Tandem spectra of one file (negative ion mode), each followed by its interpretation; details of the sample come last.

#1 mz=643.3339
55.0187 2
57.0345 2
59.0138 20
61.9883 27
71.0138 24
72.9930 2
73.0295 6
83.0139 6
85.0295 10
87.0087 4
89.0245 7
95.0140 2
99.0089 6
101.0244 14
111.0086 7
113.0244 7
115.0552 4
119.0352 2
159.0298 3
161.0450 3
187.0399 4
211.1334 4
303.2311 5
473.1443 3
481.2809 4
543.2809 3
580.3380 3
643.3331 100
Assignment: Composition C32H51O13-; not identified further. Energy setting: 27.5.
Peak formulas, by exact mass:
- 55.0187: C3H3O-
- 57.0345: C3H5O-
- 59.0138: C2H3O2-
- 71.0138: C3H3O2-
- 72.9930: C2HO3-
- 73.0295: C3H5O2-
- 83.0139: C4H3O2-
- 85.0295: C4H5O2-
- 87.0087: C3H3O3-
- 89.0245: C3H5O3-
- 95.0140: C5H3O2-
- 99.0089: C4H3O3-
- 101.0244: C4H5O3-
- 111.0086: C5H3O3-
- 113.0244: C5H5O3-
- 115.0552: C9H7-
- 119.0352: C4H7O4-
- 159.0298: C6H7O5-
- 161.0450: C6H9O5-
- 187.0399: C11H7O3-
- 481.2809: C26H41O8-
- 543.2809: C27H43O11-
- 643.3331: C32H51O13- precursor

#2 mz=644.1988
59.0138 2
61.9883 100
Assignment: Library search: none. Ranked ion formulas (unconfirmed): C31H34NO14- 0.82. Energy setting: 27.5.

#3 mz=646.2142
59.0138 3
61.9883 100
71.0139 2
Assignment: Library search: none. Ranked ion formulas (unconfirmed): C31H36NO14- 0.85. Energy setting: 27.5.

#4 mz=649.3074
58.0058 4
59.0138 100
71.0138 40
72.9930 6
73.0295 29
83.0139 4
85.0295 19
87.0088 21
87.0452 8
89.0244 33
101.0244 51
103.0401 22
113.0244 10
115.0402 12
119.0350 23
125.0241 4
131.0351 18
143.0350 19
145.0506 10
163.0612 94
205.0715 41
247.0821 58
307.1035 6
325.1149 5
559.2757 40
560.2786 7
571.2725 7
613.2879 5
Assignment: Ion C30H49O15-, likely [M-H]- of C30H50O15; structure open. Energy setting: 27.5.
Peak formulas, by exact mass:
- 59.0138: C2H3O2-
- 71.0138: C3H3O2-
- 72.9930: C2HO3-
- 73.0295: C3H5O2-
- 83.0139: C4H3O2-
- 85.0295: C4H5O2-
- 87.0088: C3H3O3-
- 87.0452: C4H7O2-
- 89.0244: C3H5O3-
- 101.0244: C4H5O3-
- 103.0401: C4H7O3-
- 113.0244: C5H5O3-
- 115.0402: C5H7O3-
- 119.0350: C4H7O4-
- 125.0241: C6H5O3-
- 131.0351: C5H7O4-
- 143.0350: C6H7O4-
- 145.0506: C6H9O4-
- 163.0612: C6H11O5-
- 205.0715: C8H13O6-
- 247.0821: C10H15O7-
- 307.1035: C12H19O9-
- 325.1149: C12H21O10-
- 559.2757: C27H43O12- (loss of C3H6O3)
- 613.2879: C30H45O13- (loss of 2 H2O)

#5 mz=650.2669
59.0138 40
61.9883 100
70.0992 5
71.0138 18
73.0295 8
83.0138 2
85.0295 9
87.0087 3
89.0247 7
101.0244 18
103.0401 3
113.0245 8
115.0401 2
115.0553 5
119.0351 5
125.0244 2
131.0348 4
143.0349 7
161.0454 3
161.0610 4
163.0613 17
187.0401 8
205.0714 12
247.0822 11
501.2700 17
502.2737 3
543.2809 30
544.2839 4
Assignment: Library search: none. Ranked ion formulas (unconfirmed): C41H36N3O5- 0.15. Fragments with one fitting formula: 113.0245 C5H5O3-, 101.0244 C4H5O3-, 89.0247 C3H5O3-, 85.0295 C4H5O2-, 73.0295 C3H5O2-, 71.0138 C3H3O2-, 59.0138 C2H3O2-. Energy setting: 27.5.

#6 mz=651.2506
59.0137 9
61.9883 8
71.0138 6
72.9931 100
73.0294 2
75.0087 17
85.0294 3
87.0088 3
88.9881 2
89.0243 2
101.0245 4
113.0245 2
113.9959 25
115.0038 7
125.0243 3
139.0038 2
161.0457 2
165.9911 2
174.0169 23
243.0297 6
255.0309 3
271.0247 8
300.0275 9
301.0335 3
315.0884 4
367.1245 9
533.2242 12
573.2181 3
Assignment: Tentative composition C28H43O17-. Energy setting: 27.5.
Peak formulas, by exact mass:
- 59.0137: C2H3O2-
- 71.0138: C3H3O2-
- 72.9931: C2HO3-
- 75.0087: C2H3O3-
- 101.0245: C4H5O3-
- 113.9959: C4H2O4-•
- 115.0038: C4H3O4-
- 174.0169: C6H6O6-•
- 243.0297: C13H7O5-
- 367.1245: C14H23O11-
- 533.2242: C24H37O13-

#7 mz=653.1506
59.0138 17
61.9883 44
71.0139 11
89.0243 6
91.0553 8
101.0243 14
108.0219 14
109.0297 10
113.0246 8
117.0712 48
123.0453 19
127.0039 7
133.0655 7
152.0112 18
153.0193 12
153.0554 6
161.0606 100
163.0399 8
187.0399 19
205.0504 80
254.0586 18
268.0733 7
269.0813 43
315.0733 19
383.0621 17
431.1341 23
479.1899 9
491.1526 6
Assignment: Tentative composition C32H29O15-. Energy setting: 27.5.
Peak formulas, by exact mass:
- 59.0138: C2H3O2-
- 71.0139: C3H3O2-
- 89.0243: C3H5O3-
- 91.0553: C7H7-
- 101.0243: C4H5O3-
- 108.0219: C6H4O2-•
- 109.0297: C6H5O2-
- 113.0246: C5H5O3-
- 117.0712: C9H9-
- 123.0453: C7H7O2-
- 127.0039: C5H3O4-
- 133.0655: C9H9O-
- 152.0112: C7H4O4-•
- 153.0193: C7H5O4-
- 153.0554: C8H9O3-
- 161.0606: C10H9O2-
- 163.0399: C9H7O3-
- 187.0399: C11H7O3-
- 205.0504: C11H9O4-
- 254.0586: C15H10O4-•
- 315.0733: C13H15O9-
- 383.0621: C16H15O11-

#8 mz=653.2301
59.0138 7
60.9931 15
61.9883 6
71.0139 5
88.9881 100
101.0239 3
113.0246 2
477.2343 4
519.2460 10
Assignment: Tentative composition C27H41O18-. Energy setting: 27.5.
Peak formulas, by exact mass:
- 59.0138: C2H3O2-
- 60.9931: CHO3-
- 71.0139: C3H3O2-
- 88.9881: C2HO4-
- 477.2343: C22H37O11-
- 519.2460: C24H39O12-

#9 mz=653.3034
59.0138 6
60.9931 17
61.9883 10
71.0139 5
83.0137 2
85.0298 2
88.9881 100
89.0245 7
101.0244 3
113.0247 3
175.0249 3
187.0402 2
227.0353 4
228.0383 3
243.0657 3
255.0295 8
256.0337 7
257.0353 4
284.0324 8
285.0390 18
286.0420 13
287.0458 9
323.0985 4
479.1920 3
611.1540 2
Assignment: Tentative composition C29H49O16-. Energy setting: 27.5.
Peak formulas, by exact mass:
- 59.0138: C2H3O2-
- 60.9931: CHO3-
- 71.0139: C3H3O2-
- 88.9881: C2HO4-
- 89.0245: C3H5O3-
- 227.0353: C13H7O4-
- 323.0985: C12H19O10-

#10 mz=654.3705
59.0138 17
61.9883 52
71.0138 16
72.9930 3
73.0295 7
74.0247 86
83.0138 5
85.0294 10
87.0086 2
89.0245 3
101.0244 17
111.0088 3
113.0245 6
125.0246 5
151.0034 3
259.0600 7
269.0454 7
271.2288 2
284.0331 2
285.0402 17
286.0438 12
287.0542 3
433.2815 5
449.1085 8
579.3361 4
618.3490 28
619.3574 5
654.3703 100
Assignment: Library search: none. No confident formula. Fragments with one fitting formula: 125.0246 C6H5O3-, 113.0245 C5H5O3-, 101.0244 C4H5O3-, 85.0294 C4H5O2-, 83.0138 C4H3O2-, 74.0247 C2H4NO2-, 73.0295 C3H5O2-, 71.0138 C3H3O2-, 59.0138 C2H3O2-. Often a marker: 74.0247 (glycinate); isomers are possible. Energy setting: 27.5.

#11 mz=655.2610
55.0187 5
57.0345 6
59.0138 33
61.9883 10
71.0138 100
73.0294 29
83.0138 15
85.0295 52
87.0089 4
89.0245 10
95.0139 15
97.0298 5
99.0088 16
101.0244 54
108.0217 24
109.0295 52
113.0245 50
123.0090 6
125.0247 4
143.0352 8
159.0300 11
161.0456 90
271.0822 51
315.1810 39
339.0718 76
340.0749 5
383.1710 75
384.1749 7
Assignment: Tentative composition C31H43O15-. Energy setting: 27.5.
Peak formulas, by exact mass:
- 55.0187: C3H3O-
- 57.0345: C3H5O-
- 59.0138: C2H3O2-
- 71.0138: C3H3O2-
- 73.0294: C3H5O2-
- 83.0138: C4H3O2-
- 85.0295: C4H5O2-
- 89.0245: C3H5O3-
- 95.0139: C5H3O2-
- 97.0298: C5H5O2-
- 99.0088: C4H3O3-
- 101.0244: C4H5O3-
- 108.0217: C6H4O2-•
- 109.0295: C6H5O2-
- 113.0245: C5H5O3-
- 125.0247: C6H5O3-
- 143.0352: C6H7O4-
- 159.0300: C6H7O5-
- 161.0456: C6H9O5-
- 271.0822: C12H15O7-
- 383.1710: C19H27O8-

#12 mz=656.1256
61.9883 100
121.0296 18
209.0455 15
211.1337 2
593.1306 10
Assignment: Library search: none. Ranked ion formulas (unconfirmed): C23H31NO19P- 0.12. Energy setting: 27.5.

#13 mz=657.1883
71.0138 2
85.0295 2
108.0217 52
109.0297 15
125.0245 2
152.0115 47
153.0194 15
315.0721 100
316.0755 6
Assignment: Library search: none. Ranked ion formulas (unconfirmed): C25H37O20- 0.88; C38H29N2O9- 0.10. Assuming C25H37O20-: fragment formulas: 315.0721 C13H15O9-, 153.0194 C7H5O4-, 109.0297 C6H5O2-. Energy setting: 27.5.

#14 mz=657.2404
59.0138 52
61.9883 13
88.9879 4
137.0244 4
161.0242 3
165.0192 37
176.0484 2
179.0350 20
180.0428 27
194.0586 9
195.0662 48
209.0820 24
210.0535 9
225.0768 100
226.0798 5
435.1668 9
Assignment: Composition C30H41O16-; not identified further. Energy setting: 27.5.
Peak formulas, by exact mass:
- 59.0138: C2H3O2-
- 165.0192: C8H5O4-
- 179.0350: C9H7O4-
- 180.0428: C9H8O4-•
- 195.0662: C10H11O4-
- 209.0820: C11H13O4-
- 225.0768: C11H13O5-
- 435.1668: C22H27O9-

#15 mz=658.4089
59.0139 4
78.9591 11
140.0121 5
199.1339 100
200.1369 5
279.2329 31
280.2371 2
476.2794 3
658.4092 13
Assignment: Ion C34H61NO9P-, likely [M-H]- of C34H62NO9P; structure open. Class: Glycerophospholipids. Energy setting: 27.5.
Peak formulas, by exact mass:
- 78.9591: O3P-
- 140.0121: C2H7NO4P-
- 199.1339: C11H19O3-
- 279.2329: C18H31O2-
- 658.4092: C34H61NO9P- precursor

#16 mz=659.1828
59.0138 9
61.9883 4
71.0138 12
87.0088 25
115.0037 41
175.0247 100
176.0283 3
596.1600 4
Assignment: Tentative composition C28H35O18-. Energy setting: 27.5.
Peak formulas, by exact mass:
- 59.0138: C2H3O2-
- 71.0138: C3H3O2-
- 87.0088: C3H3O3-
- 115.0037: C4H3O4-
- 175.0247: C6H7O6-

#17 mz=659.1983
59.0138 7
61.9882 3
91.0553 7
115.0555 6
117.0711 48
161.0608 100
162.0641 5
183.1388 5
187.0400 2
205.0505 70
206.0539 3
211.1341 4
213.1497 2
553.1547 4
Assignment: Tentative composition C32H35O15-. Energy setting: 27.5.
Peak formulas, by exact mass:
- 59.0138: C2H3O2-
- 91.0553: C7H7-
- 115.0555: C9H7-
- 117.0711: C9H9-
- 161.0608: C10H9O2-
- 183.1388: C11H19O2-
- 205.0505: C11H9O4-
- 211.1341: C12H19O3-

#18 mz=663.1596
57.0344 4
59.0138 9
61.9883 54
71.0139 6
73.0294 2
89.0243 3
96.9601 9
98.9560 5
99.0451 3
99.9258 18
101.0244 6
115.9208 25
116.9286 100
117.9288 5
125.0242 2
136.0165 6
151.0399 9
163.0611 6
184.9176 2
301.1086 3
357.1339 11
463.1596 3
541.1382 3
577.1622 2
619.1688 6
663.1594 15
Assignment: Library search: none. No confident formula. Fragments with one fitting formula: 151.0399 C8H7O3-, 101.0244 C4H5O3-, 71.0139 C3H3O2-, 59.0138 C2H3O2-. Energy setting: 27.5.

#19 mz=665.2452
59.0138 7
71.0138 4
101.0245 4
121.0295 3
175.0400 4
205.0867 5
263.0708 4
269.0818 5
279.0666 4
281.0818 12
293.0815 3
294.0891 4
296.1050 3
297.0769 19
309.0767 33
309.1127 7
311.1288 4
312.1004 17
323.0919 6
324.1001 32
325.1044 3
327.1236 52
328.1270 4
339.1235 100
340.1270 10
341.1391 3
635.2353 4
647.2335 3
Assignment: Ion C32H41O15-, likely [M-H]- of C32H42O15; structure open. Energy setting: 27.5.

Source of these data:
Organism listed for the study: Arundina graminifolia
MS platform: Q Exactive
Title: Reference metabolome of Arundina graminifolia, several tissues, redundant spectra removed
